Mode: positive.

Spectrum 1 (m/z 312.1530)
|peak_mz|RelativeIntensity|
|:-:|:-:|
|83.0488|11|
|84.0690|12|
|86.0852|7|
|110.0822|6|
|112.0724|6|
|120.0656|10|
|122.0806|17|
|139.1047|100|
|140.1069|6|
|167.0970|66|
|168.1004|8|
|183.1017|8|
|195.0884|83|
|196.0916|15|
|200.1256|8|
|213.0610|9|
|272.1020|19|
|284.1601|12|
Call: Low-mass fragments fit 122.0806 C4H12NO3+, 120.0656 C4H10NO3+. No confident formula. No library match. Retention 2.2 min.

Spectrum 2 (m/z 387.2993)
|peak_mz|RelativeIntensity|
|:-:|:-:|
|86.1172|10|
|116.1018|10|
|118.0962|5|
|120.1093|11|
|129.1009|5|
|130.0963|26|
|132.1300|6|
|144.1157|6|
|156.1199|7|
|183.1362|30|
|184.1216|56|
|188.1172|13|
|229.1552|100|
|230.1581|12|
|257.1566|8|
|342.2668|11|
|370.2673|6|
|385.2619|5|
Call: Low-mass fragments fit 130.0963 C5H12N3O+, 118.0962 C4H12N3O+. No confident formula. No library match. Retention 2.8 min.

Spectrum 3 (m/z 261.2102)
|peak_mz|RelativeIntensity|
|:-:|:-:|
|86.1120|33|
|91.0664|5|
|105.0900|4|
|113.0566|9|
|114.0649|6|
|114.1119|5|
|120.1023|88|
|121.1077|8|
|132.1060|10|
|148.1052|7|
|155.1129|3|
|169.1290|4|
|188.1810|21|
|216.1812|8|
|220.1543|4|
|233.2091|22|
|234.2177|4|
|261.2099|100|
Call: No confident formula. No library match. Retention 2.9 min.

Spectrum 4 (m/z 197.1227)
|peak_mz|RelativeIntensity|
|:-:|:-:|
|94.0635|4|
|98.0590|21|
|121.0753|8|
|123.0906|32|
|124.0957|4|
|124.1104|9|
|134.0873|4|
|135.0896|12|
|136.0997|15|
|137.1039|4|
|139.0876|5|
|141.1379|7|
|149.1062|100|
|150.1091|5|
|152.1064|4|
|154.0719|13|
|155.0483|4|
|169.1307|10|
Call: No confident formula. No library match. Retention 3.1 min.

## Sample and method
Source: Escherichia coli
Mass spectrometer: maXis 4G
Material: culture supernatant
Medium: tryptic soy broth
Extract: solid-phase extraction, methanol eluate
Dataset: AMG Bloom Attack
MassIVE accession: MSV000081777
